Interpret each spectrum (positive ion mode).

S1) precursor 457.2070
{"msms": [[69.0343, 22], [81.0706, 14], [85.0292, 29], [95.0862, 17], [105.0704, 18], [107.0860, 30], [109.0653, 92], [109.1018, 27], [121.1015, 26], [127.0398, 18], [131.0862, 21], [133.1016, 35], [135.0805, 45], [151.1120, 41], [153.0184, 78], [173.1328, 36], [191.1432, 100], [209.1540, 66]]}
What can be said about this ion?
Ion C22H33O10+, likely [M+H]+ of C22H32O10; structure open. Estimated probability 0.89. Energy setting: 27.5.
Chance of each structure for C22H32O10 [M+H]+: 0.08 CC1=CC(=O)CC(C)(C)C1C=CC(C)OC1OC(COC(=O)CC(=O)O)C(O)C(O)C1O (in silico) | 0.04 CC(=O)C=CC1=C(C)CC(OC2OC(COC(=O)CC(=O)O)C(O)C(O)C2O)CC1(C)C (in silico) | 0.88 other
Fragment ions: 209.1540: C13H21O2+ | 191.1432: C13H19O+ | 173.1328: C13H17+ | 153.0184: C7H5O4+ | 151.1120: C10H15O+ | 135.0805: C9H11O+ | 133.1016: C10H13+ | 131.0862: C10H11+ | 127.0398: C6H7O3+ | 121.1015: C9H13+ | 109.1018: C8H13+ | 109.0653: C7H9O+ | 107.0860: C8H11+ | 105.0704: C8H9+ | 95.0862: C7H11+ | 85.0292: C4H5O2+ | 81.0706: C6H9+ | 69.0343: C4H5O+

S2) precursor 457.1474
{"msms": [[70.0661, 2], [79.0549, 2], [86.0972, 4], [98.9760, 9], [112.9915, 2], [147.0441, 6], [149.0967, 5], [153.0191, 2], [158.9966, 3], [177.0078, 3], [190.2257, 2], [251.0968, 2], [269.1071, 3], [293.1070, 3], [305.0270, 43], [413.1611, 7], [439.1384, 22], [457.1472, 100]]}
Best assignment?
Best ion formula, uncertain: C22H26NaO9+. Estimated probability 0.80. Energy setting: 27.5.
Fragment ions: 457.1472: C22H26NaO9+ precursor | 439.1384: C22H24NaO8+ (H2O lost) | 305.0270: C12H10NaO8+ | 153.0191: C7H5O4+ | 149.0967: C10H13O+ | 147.0441: C9H7O2+ | 79.0549: C6H7+

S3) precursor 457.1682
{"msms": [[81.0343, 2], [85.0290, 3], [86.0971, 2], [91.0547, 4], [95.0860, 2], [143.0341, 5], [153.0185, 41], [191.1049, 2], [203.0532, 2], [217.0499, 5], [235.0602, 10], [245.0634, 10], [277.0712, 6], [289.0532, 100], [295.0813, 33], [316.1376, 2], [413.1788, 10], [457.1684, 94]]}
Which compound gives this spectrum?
Best ion formula, uncertain: C19H30NaO11+. Estimated probability 0.83. Energy setting: 27.5.
Fragment ions: 457.1684: C19H30NaO11+ precursor | 413.1788: C18H30NaO9+ (CO2 lost) | 289.0532: C9H14NaO9+ | 245.0634: C8H14NaO7+ | 235.0602: C12H11O5+ | 217.0499: C12H9O4+ | 153.0185: C7H5O4+ | 143.0341: C6H7O4+

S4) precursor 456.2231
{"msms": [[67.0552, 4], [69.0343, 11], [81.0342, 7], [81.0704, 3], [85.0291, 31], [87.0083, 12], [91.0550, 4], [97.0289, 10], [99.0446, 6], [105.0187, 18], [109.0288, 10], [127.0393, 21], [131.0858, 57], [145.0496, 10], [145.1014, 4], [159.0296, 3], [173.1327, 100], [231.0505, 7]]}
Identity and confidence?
By mass alone: 173.1327 C13H17+, 145.0496 C6H9O4+, 131.0858 C10H11+, 127.0393 C6H7O3+, 109.0288 C6H5O2+, 105.0187 C3H5O4+, 99.0446 C5H7O2+, 97.0289 C5H5O2+, 87.0083 C3H3O3+. No formula scored well. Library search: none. Energy setting: 27.5.

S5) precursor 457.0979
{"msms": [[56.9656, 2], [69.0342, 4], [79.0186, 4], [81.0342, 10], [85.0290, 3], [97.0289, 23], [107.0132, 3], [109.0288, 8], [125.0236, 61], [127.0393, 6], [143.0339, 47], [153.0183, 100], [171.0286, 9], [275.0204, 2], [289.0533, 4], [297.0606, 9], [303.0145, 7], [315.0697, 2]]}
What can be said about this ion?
[M+H]+ of C19H20O13; a weak lead is O=C(OCC1OC(Oc2c(O)cc(O)cc2O)C(O)C(O)C1O)c1cc(O)c(O)c(O)c1 or something close to it. Estimated probability 0.52. Energy setting: 27.5.
Chance of each structure for C19H20O13 [M+H]+: 0.36 O=C(OCC1OC(Oc2c(O)cc(O)cc2O)C(O)C(O)C1O)c1cc(O)c(O)c(O)c1 | 0.03 O=C(OCC1OC(Oc2cc(O)c(O)c(O)c2)C(O)C(O)C1O)c1cc(O)c(O)c(O)c1 (in silico) | 0.61 other
Fragment ions: 297.0606: C13H13O8+ | 171.0286: C7H7O5+ | 153.0183: C7H5O4+ | 143.0339: C6H7O4+ | 127.0393: C6H7O3+ | 125.0236: C6H5O3+ | 109.0288: C6H5O2+ | 97.0289: C5H5O2+ | 81.0342: C5H5O+ | 79.0186: C5H3O+

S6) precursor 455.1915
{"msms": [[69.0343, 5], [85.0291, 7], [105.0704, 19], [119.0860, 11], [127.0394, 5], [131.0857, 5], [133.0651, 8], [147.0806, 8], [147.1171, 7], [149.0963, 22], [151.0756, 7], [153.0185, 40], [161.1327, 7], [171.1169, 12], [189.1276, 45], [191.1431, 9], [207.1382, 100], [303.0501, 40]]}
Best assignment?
Best ion formula, uncertain: C22H31O10+. Estimated probability 0.83. Energy setting: 27.5.
Fragment ions: 207.1382: C13H19O2+ | 191.1431: C13H19O+ | 189.1276: C13H17O+ | 171.1169: C13H15+ | 161.1327: C12H17+ | 153.0185: C7H5O4+ | 151.0756: C9H11O2+ | 149.0963: C10H13O+ | 147.1171: C11H15+ | 147.0806: C10H11O+ | 133.0651: C9H9O+ | 131.0857: C10H11+ | 127.0394: C6H7O3+ | 119.0860: C9H11+ | 105.0704: C8H9+ | 85.0291: C4H5O2+ | 69.0343: C4H5O+

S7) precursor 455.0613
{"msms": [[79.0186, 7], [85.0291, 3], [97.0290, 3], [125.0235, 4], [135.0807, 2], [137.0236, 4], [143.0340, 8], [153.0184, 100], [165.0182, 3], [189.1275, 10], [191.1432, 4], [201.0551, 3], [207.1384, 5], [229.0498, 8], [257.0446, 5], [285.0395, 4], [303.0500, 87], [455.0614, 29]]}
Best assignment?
[M+H]+ of C22H14O11; a weak lead is O=C(Oc1cc(-c2oc3cc(O)cc(O)c3c(=O)c2O)ccc1O)c1cc(O)c(O)c(O)c1 or something close to it. Estimated probability 0.51. Energy setting: 27.5.
Chance of each structure for C22H14O11 [M+H]+: 0.10 O=C(Oc1c(-c2ccc(O)c(O)c2)oc2cc(O)cc(O)c2c1=O)c1cc(O)c(O)c(O)c1 | 0.05 O=C(Oc1cc(-c2oc3cc(O)cc(O)c3c(=O)c2O)ccc1O)c1cc(O)c(O)c(O)c1 | 0.04 O=C(Oc1cc(O)c2c(=O)c(O)c(-c3ccc(O)c(O)c3)oc2c1)c1cc(O)c(O)c(O)c1 | 0.03 O=C(Oc1c(-c2ccc(O)c(O)c2)oc2cc(O)cc(O)c2c1=O)c1c(O)cc(O)cc1O | 0.78 other
Fragment ions: 455.0614: C22H15O11+ precursor | 303.0500: C15H11O7+ | 257.0446: C14H9O5+ | 229.0498: C13H9O4+ | 153.0184: C7H5O4+ | 143.0340: C6H7O4+ | 137.0236: C7H5O3+ | 79.0186: C5H3O+

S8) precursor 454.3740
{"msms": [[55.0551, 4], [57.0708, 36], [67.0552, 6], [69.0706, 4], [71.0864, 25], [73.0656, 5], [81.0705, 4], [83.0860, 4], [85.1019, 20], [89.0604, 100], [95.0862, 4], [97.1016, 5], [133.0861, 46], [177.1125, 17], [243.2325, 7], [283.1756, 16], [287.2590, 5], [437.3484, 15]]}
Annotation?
[M+NH4]+ of C23H48O7; a weak lead is CCCCCCCCCCCOCCOCCOCCOCCOCCOCCO or something close to it. Likely class: Organooxygen compounds. Estimated probability 0.66. Energy setting: 27.5.
Chance of each structure for C23H48O7 [M+NH4]+: 0.66 CCCCCCCCCCCOCCOCCOCCOCCOCCOCCO | 0.34 other
Fragment ions: 437.3484: C23H49O7+ (NH3 lost) | 283.1756: C12H27O7+ | 243.2325: C15H31O2+ | 177.1125: C8H17O4+ | 133.0861: C6H13O3+ | 97.1016: C7H13+ | 89.0604: C4H9O2+ | 85.1019: C6H13+ | 81.0705: C6H9+ | 73.0656: C4H9O+ | 71.0864: C5H11+ | 67.0552: C5H7+ | 57.0708: C4H9+ | 55.0551: C4H7+

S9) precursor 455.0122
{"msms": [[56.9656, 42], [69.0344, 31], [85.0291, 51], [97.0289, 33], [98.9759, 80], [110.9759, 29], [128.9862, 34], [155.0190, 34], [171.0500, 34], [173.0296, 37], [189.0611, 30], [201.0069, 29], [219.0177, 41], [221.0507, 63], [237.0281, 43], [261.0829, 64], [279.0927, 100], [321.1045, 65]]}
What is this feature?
By mass alone: 97.0289 C5H5O2+. No formula scored well. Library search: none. Energy setting: 27.5.

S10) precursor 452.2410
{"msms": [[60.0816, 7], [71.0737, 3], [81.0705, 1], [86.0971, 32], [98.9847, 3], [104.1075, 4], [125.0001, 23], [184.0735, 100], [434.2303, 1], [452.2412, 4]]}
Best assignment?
A weak lead: LPC 12:2;O, C20H38NO8P, [M+H]+. Estimated probability 0.78. Energy setting: 27.5.
Fragment ions: 452.2412: C20H39NO8P+ precursor | 184.0735: C5H15NO4P+ | 125.0001: C2H6O4P+ | 104.1075: C5H14NO+ | 86.0971: C5H12N+ | 60.0816: C3H10N+

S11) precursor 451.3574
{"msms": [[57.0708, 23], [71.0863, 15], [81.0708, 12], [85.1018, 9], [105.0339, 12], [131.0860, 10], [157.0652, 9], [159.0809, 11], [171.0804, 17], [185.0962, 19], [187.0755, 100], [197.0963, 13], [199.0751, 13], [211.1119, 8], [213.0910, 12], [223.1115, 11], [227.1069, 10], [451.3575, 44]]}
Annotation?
[M+H]+ of C31H46O2; a weak lead is Phylloquinone, CC(=CCC1=C(C)C(=O)c2ccccc2C1=O)CCCC(C)CCCC(C)CCCC(C)C or something close to it. Likely class: Prenol lipids. Estimated probability 0.56. Energy setting: 27.5.
Chance of each structure for C31H46O2 [M+H]+: 0.56 Phylloquinone, CC(=CCC1=C(C)C(=O)c2ccccc2C1=O)CCCC(C)CCCC(C)CCCC(C)C | 0.13 CC(=CCC1=C(C)C(=O)c2ccccc2C1=O)CCCC(C)CCC(C)CCCCC(C)C | 0.06 Cc1c2c(c3ccccc3c1O)OC(C)(CCCC(C)CCCC(C)CCCC(C)C)C=C2 | 0.25 other
Fragment ions: 451.3575: C31H47O2+ precursor | 227.1069: C15H15O2+ | 223.1115: C16H15O+ | 213.0910: C14H13O2+ | 211.1119: C15H15O+ | 199.0751: C13H11O2+ | 197.0963: C14H13O+ | 187.0755: C12H11O2+ | 185.0962: C13H13O+ | 171.0804: C12H11O+ | 159.0809: C11H11O+ | 157.0652: C11H9O+ | 131.0860: C10H11+ | 105.0339: C7H5O+ | 85.1018: C6H13+ | 81.0708: C6H9+ | 71.0863: C5H11+ | 57.0708: C4H9+

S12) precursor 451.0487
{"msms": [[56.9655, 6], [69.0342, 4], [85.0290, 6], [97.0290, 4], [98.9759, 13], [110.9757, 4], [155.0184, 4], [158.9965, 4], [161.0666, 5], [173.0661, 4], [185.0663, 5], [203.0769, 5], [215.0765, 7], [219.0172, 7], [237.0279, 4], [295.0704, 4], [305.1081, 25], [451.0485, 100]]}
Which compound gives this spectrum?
By mass alone: 97.0290 C5H5O2+, 85.0290 C4H5O2+. No formula scored well. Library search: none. Energy setting: 27.5.

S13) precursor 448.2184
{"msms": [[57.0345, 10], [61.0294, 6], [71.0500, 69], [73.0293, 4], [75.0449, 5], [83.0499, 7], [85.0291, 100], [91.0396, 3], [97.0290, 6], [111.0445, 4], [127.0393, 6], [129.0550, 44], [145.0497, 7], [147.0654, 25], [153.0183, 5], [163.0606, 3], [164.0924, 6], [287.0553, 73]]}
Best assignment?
[M+NH4]+ of C20H30O10; a weak lead is CC1OC(OC2C(O)C(CO)OC(OCCc3ccccc3)C2O)C(O)C(O)C1O or something close to it. Likely class: Organooxygen compounds. Estimated probability 0.52. Energy setting: 27.5.
Chance of each structure for C20H30O10 [M+NH4]+: 0.30 2-Phenylethyl D-rutinoside, CC1OC(OCC2OC(OCCc3ccccc3)C(O)C(O)C2O)C(O)C(O)C1O | 0.05 CC1OC(OC2C(O)C(CO)OC(OCCc3ccccc3)C2O)C(O)C(O)C1O | 0.04 CC1OC(OC2C(OCCc3ccccc3)OC(CO)C(O)C2O)C(O)C(O)C1O | 0.61 other
Fragment ions: 164.0924: C6H14NO4+ | 153.0183: C7H5O4+ | 147.0654: C6H11O4+ | 145.0497: C6H9O4+ | 129.0550: C6H9O3+ | 127.0393: C6H7O3+ | 111.0445: C6H7O2+ | 97.0290: C5H5O2+ | 85.0291: C4H5O2+ | 83.0499: C5H7O+ | 75.0449: C3H7O2+ | 71.0500: C4H7O+ | 61.0294: C2H5O2+ | 57.0345: C3H5O+

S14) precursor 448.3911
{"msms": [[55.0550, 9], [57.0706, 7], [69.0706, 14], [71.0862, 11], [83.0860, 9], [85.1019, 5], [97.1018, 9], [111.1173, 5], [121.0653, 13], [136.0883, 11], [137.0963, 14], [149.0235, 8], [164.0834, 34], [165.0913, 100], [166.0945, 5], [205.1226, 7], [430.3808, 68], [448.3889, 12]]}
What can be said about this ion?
Precursor loses H2O to 430.3808. By mass alone: 165.0913 C10H13O2+, 137.0963 C9H13O+, 121.0653 C8H9O+, 97.1018 C7H13+, 83.0860 C6H11+, 71.0862 C5H11+. Ranked ion formulas (unconfirmed): C27H50N3O2+ 0.16; C25H55NO3P+ 0.11. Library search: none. Energy setting: 27.5.

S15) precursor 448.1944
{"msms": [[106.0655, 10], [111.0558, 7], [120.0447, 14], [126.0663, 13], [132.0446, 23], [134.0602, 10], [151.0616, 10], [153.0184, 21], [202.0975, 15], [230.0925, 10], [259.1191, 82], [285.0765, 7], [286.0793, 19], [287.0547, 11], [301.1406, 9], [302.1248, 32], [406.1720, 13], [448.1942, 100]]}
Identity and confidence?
[M+H]+ of C19H25N7O6; a weak lead is NC1=NC2NCC(CNc3ccc(C(=O)NC(CCC(=O)O)C(=O)O)cc3)NC2C(=O)N1 or something close to it. Likely class: Carboxylic acids and derivatives. Estimated probability 0.51. Energy setting: 27.5.
Chance of each structure for C19H25N7O6 [M+H]+: 0.37 NC1=NC2NCC(CNc3ccc(C(=O)NC(CCC(=O)O)C(=O)O)cc3)NC2C(=O)N1 | 0.63 other
Fragment ions: 448.1942: C19H26N7O6+ precursor | 406.1720: C18H24N5O6+ (CH2N2 lost) | 302.1248: C14H16N5O3+ | 286.0793: C9H12N5O6+ | 259.1191: C13H15N4O2+ | 230.0925: C12H12N3O2+ | 202.0975: C11H12N3O+ | 153.0184: C7H5O4+ | 151.0616: C6H7N4O+ | 134.0602: C8H8NO+ | 132.0446: C8H6NO+ | 126.0663: C5H8N3O+ | 120.0447: C7H6NO+ | 111.0558: C5H7N2O+ | 106.0655: C7H8N+

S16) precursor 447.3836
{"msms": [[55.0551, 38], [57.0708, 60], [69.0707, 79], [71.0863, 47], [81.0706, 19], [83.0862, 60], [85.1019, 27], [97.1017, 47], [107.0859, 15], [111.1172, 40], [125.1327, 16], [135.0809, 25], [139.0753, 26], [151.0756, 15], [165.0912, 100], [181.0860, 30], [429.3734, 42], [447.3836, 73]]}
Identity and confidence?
Best ion formula, uncertain: C29H51O3+. This spectrum alone may not be enough to confirm it. Estimated probability 0.59. Energy setting: 27.5.
Chance of each structure for C29H50O3 [M+H]+: 0.21 Tocopherylquinone, CC1=C(C)C(=O)C(CCC(C)(O)CCCC(C)CCCC(C)CCCC(C)C)=C(C)C1=O | 0.10 Cc1c(O)c(C)c2c(c1CO)OC(C)(CCCC(C)CCCC(C)CCCC(C)C)CC2 | 0.04 Cc1c(C)c2c(c(C)c1O)CCC(C)(CCCC(C)CCCC(C)CCCC(C)(C)O)O2 | 0.03 CC1=C(C)C(C)(O)C(=O)C2=C1OC(C)(CCCC(C)CCCC(C)CCCC(C)C)CC2 | 0.03 CCCCCCCCCCCCCCCCC(C)(O)CCC1=C(C)C(=O)C(C)=C(C)C1=O | 0.59 other
Fragment ions: 447.3836: C29H51O3+ precursor | 429.3734: C29H49O2+ (H2O lost) | 181.0860: C10H13O3+ | 165.0912: C10H13O2+ | 151.0756: C9H11O2+ | 139.0753: C8H11O2+ | 135.0809: C9H11O+ | 125.1327: C9H17+ | 111.1172: C8H15+ | 107.0859: C8H11+ | 97.1017: C7H13+ | 85.1019: C6H13+ | 83.0862: C6H11+ | 81.0706: C6H9+ | 71.0863: C5H11+ | 69.0707: C5H9+ | 57.0708: C4H9+ | 55.0551: C4H7+

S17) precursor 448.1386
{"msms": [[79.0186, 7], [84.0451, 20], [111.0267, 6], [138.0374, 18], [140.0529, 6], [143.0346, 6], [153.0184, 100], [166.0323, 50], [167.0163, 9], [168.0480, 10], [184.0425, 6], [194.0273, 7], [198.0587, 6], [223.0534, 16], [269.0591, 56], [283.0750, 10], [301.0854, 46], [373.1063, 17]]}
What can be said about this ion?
Precursor loses C2H5NO2 to 373.1063. Ranked ion formulas (unconfirmed): C17H26N3O9S+ 0.71. Under C17H26N3O9S+: peaks explained: 373.1063 C15H21N2O7S+, 301.0854 C12H17N2O5S+, 283.0750 C12H15N2O4S+, 269.0591 C11H13N2O4S+, 223.0534 C10H11N2O2S+, 198.0587 C9H12NO2S+, 194.0273 C9H8NO2S+, 184.0425 C8H10NO2S+, 168.0480 C8H10NOS+, 167.0163 C8H7O2S+, 166.0323 C8H8NOS+, 153.0184 C7H5O4+, 143.0346 C6H7O4+, 140.0529 C7H10NS+, 138.0374 C7H8NS+, 111.0267 C6H7S+, 84.0451 C4H6NO+, 79.0186 C5H3O+. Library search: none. Energy setting: 27.5.

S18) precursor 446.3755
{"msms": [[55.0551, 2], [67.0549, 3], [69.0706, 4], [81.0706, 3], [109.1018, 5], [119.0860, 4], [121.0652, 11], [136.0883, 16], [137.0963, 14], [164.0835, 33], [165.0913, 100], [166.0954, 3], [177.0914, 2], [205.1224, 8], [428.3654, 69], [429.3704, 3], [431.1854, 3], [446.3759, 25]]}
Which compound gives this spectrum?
Precursor loses H2O to 428.3654. Ranked ion formulas (unconfirmed): C27H48N3O2+ 0.54. If right, neutral C27H47N3O2, [M+H]+. Under C27H48N3O2+: assigned ions: 428.3654 C27H46N3O+, 205.1224 C13H17O2+, 165.0913 C10H13O2+, 137.0963 C9H13O+, 121.0652 C8H9O+, 109.1018 C8H13+, 69.0706 C5H9+. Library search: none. Energy setting: 27.5.

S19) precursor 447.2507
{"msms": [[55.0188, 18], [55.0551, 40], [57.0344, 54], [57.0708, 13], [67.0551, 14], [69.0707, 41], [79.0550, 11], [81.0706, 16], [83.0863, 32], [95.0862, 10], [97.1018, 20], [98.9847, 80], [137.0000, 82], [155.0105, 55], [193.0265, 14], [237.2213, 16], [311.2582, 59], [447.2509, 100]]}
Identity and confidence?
By mass alone: 97.1018 C7H13+, 95.0862 C7H11+. Ranked ion formulas (unconfirmed): C22H40O7P+ 0.31. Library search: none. Energy setting: 27.5.

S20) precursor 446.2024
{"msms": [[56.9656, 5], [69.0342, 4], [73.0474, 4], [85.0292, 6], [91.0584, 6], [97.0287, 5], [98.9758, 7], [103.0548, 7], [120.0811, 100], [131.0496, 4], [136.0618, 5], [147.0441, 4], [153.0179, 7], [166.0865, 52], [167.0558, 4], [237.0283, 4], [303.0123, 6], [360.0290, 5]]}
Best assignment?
Ranked ion formulas (unconfirmed): C20H32NO10+ 0.65. If right, neutral C20H28O10, [M+NH4]+. Under C20H32NO10+: fragment formulas: 166.0865 C9H12NO2+, 153.0179 C7H5O4+, 131.0496 C9H7O+, 103.0548 C8H7+, 97.0287 C5H5O2+, 85.0292 C4H5O2+. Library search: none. Energy setting: 27.5.

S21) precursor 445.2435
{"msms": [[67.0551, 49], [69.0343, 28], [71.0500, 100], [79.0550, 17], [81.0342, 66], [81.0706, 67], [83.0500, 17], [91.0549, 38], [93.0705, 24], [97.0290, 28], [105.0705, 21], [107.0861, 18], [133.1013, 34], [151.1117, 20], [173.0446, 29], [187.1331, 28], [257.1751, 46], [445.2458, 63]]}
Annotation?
By mass alone: 173.0446 C7H9O5+, 151.1117 C10H15O+, 133.1013 C10H13+, 107.0861 C8H11+, 105.0705 C8H9+, 97.0290 C5H5O2+, 93.0705 C7H9+, 91.0549 C7H7+. No formula scored well. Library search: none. Energy setting: 27.5.

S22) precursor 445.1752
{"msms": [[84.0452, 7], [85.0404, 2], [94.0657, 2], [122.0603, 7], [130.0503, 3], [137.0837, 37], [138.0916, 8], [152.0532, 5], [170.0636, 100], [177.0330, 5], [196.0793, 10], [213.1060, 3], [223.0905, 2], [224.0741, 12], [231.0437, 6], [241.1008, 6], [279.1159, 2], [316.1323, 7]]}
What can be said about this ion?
Ion C18H29N4O7S+, likely [M+H]+ of C18H28N4O7S; structure open. Estimated probability 0.77. Energy setting: 27.5.
Chance of each structure for C18H28N4O7S [M+H]+: 0.20 NC(CCC(=O)NC(CSC1CCN2CC=C(CO)C12)C(=O)NCC(=O)O)C(=O)O | 0.80 other
Fragment ions: 316.1323: C13H22N3O4S+ | 241.1008: C11H17N2O2S+ | 224.0741: C11H14NO2S+ | 196.0793: C10H14NOS+ | 170.0636: C8H12NOS+ | 152.0532: C8H10NS+ | 138.0916: C8H12NO+ | 137.0837: C8H11NO+• | 122.0603: C7H8NO+ | 84.0452: C4H6NO+

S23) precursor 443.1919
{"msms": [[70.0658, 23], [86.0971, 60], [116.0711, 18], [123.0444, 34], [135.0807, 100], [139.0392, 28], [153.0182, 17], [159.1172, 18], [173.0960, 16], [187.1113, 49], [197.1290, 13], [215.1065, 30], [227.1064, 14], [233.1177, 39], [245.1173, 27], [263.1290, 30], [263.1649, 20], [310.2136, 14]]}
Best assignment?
Precursor loses C6H12O6 to 263.1290. By mass alone: 159.1172 C12H15+, 139.0392 C7H7O3+, 135.0807 C9H11O+, 123.0444 C7H7O2+, 116.0711 C5H10NO2+. No formula scored well. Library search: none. Energy setting: 27.5.

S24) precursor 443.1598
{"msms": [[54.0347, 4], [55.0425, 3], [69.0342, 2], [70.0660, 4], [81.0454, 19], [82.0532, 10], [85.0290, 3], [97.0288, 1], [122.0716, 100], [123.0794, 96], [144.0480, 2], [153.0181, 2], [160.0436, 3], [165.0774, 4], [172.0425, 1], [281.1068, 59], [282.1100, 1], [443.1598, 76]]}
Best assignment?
Best ion formula, uncertain: C18H27N4O7S+. Estimated probability 0.67. Energy setting: 27.5.
Chance of each structure for C18H26N4O7S [M+H]+: 0.17 Cc1ncc(Cn2c(C)c(CCOC3OC(CO)C(O)C(O)C3O)sc2=O)c(N)n1 (in silico) | 0.83 other
Fragment ions: 443.1598: C18H27N4O7S+ precursor | 281.1068: C12H17N4O2S+ | 165.0774: C7H9N4O+ | 123.0794: C6H9N3+• | 122.0716: C6H8N3+ | 81.0454: C4H5N2+ | 70.0660: C4H8N+

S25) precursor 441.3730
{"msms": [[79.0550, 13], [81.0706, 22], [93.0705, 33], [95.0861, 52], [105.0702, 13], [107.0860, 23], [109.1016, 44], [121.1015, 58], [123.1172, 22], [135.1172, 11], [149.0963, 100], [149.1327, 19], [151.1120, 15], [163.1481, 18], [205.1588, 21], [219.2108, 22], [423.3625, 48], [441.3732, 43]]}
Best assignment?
Best ion formula, uncertain: C30H49O2+. This spectrum alone may not be enough to confirm it. Estimated probability 0.54. Energy setting: 27.5.
Fragment ions: 441.3732: C30H49O2+ precursor | 423.3625: C30H47O+ (H2O lost) | 219.2108: C16H27+ | 205.1588: C14H21O+ | 163.1481: C12H19+ | 151.1120: C10H15O+ | 149.1327: C11H17+ | 149.0963: C10H13O+ | 135.1172: C10H15+ | 123.1172: C9H15+ | 121.1015: C9H13+ | 109.1016: C8H13+ | 107.0860: C8H11+ | 105.0702: C8H9+ | 95.0861: C7H11+ | 93.0705: C7H9+ | 81.0706: C6H9+ | 79.0550: C6H7+

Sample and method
Study organism: Toxicodendron succedaneum
Mass spectrometer: Q Exactive
Project: Reference metabolome of Toxicodendron succedaneum, several tissues, redundant spectra removed
